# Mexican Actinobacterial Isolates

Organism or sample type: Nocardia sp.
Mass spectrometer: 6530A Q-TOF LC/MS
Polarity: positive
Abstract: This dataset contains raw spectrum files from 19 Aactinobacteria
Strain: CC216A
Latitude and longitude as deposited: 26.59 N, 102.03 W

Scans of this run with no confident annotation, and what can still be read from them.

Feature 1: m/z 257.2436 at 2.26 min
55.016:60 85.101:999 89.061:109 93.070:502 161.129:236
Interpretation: Fragments with one fitting formula: 55.016 C3H3O+. Formula: undetermined. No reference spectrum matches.

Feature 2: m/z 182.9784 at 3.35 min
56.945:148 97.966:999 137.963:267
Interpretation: Reads as inorganic or metal-containing ion. A better scan would help confirm this.

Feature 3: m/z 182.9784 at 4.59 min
55.055:475[C4H7+] 56.942:439 97.968:999 137.955:61 141.950:472
Interpretation: Best ion formula, uncertain: C4H7O4S2+.

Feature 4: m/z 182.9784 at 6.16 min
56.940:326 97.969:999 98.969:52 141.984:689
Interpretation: Reads as inorganic or metal-containing ion. A better scan would help confirm this.

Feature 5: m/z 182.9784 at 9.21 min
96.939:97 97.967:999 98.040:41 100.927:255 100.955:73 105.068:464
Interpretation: Reads as inorganic or metal-containing ion. A better scan would help confirm this.

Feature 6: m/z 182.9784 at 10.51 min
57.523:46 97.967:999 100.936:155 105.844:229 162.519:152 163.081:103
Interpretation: Reads as inorganic or metal-containing ion. A better scan would help confirm this.

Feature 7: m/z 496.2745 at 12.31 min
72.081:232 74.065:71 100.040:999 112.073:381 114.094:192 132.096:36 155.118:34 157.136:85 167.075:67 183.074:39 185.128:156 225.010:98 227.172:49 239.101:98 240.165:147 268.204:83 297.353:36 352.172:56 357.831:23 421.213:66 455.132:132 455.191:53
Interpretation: Fragments with one fitting formula: 100.040 C4H6NO2+, 72.081 C4H10N+. Formula: undetermined. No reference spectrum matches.

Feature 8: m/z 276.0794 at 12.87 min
157.077:103[C10H9N2+] 158.075:29 159.080:35[C11H11O+] 172.063:46 182.065:71[C9H12NOS+ loss of C4H2N2O] 188.033:31 189.041:53 198.061:37 201.037:47[C12H9OS+ loss of CH5N3O] 202.012:58 210.061:253 216.056:27 226.043:32 243.040:163 244.052:857[C12H10N3OS+ loss of CH4O] 245.879:56 258.067:164[C13H12N3OS+ loss of H2O] 274.206:19 276.080:999[precursor]
Interpretation: [M+H]+ of C13H13N3O2S; probably Collismycin A, COc1cc(-c2ccccn2)nc(C=NO)c1SC or a near isomer.
Candidates for C13H13N3O2S [M+H]+, with the chance of each: Collismycin A, COc1cc(-c2ccccn2)nc(C=NO)c1SC: 0.29; other: 0.71

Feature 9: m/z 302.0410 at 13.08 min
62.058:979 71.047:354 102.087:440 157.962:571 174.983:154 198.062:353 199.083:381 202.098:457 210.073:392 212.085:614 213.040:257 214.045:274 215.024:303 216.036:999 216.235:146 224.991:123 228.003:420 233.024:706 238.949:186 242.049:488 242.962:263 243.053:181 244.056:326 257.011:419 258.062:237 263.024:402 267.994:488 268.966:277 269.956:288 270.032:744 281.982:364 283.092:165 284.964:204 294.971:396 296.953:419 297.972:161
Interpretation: Fragments with one fitting formula: 62.058 C2H8NO+. Formula candidates: C8H11F3N3O4S+, score 0.15. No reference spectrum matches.

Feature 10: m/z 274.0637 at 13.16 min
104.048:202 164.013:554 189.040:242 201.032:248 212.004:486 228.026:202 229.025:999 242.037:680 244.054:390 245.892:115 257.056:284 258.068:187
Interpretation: Neutral losses: CH2O to 244.054, CH4O to 242.037. Formula: undetermined. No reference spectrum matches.

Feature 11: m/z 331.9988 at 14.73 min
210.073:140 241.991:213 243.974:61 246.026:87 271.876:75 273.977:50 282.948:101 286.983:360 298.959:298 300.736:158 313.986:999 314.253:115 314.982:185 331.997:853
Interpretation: Neutral losses: H2O to 313.986. Formula candidates: C14H9F2KNO2S+, score 0.50. Top candidate: [M+K]+ of C14H9F2NO2S. Under C14H9F2KNO2S+: fragment formulas: 313.986 C14H7F2KNOS+, 210.073 C14H9FN+. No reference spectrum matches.

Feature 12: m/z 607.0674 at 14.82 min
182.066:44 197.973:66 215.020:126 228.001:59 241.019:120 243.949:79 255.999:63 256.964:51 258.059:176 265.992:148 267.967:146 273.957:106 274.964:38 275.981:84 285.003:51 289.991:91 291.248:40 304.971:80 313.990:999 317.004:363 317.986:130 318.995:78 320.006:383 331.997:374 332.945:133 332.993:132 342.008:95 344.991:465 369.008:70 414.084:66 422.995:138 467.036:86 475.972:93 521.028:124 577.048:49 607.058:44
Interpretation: Formula candidates: C24H19N2O17+, score 0.10. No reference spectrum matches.

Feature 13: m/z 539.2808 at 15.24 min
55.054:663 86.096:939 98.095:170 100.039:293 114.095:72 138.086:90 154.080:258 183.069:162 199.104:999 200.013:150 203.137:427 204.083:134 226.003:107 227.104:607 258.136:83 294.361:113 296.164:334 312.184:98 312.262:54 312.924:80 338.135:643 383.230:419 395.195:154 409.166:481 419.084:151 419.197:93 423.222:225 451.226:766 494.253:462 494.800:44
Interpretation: Neutral losses: CH3NO to 494.253. Fragments with one fitting formula: 98.095 C6H12N+, 86.096 C5H12N+, 55.054 C4H7+. Possible markers: 86.096 (leucine or isoleucine immonium). Formula: undetermined. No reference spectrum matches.

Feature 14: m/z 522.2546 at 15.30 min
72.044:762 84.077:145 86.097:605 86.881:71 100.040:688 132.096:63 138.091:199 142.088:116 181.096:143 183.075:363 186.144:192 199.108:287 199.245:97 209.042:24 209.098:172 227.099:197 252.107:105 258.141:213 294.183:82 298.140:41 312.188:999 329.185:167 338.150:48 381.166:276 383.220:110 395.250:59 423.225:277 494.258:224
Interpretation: Neutral losses: CO to 494.258. Fragments with one fitting formula: 142.088 C7H12NO2+, 100.040 C4H6NO2+, 86.097 C5H12N+, 72.044 C3H6NO+. Possible markers: 86.097 (leucine or isoleucine immonium). Formula: undetermined. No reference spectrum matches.

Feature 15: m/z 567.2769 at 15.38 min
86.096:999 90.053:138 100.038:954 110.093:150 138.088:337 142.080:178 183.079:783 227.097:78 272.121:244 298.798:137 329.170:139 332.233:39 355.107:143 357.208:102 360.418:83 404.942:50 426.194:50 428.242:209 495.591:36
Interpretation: Fragments with one fitting formula: 90.053 C3H8NO2+, 86.096 C5H12N+. Possible markers: 86.096 (leucine or isoleucine immonium). Formula: undetermined. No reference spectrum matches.

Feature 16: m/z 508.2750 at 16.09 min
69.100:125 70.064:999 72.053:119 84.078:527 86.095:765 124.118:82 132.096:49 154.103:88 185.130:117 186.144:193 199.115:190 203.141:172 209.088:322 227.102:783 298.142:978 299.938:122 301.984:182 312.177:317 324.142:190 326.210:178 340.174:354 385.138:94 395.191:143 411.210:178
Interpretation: Fragments with one fitting formula: 86.095 C5H12N+, 70.064 C4H8N+. Possible markers: 86.095 (leucine or isoleucine immonium), 70.064 (proline immonium). Formula: undetermined. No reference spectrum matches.
